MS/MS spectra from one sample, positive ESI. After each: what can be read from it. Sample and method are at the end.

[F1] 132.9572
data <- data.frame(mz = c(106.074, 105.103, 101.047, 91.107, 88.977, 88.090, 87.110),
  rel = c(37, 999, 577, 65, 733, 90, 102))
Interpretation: Reads as inorganic or metal-containing ion. A better scan would help confirm this. Estimated probability 0.52. tR 650 s.

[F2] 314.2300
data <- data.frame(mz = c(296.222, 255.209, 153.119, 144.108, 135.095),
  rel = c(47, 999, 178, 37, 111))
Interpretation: Tentative composition C17H32NO4+. A better scan would help confirm this. Much of the strong signal is not assigned to this ion. tR 650 s.

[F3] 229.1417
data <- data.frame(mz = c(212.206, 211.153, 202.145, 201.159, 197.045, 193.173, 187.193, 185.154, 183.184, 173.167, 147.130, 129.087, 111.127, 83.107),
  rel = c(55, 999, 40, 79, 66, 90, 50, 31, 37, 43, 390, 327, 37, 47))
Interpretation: Tentative composition C12H21O4+. A better scan would help confirm this. Much of the strong signal is not assigned to this ion. tR 650 s.

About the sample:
Sample origin: Homo sapiens
Instrument: LTQ Orbitrap Velos (Thermo Scientific)
Study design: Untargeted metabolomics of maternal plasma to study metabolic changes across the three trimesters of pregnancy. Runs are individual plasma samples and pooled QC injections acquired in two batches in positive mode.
Material: maternal plasma
Data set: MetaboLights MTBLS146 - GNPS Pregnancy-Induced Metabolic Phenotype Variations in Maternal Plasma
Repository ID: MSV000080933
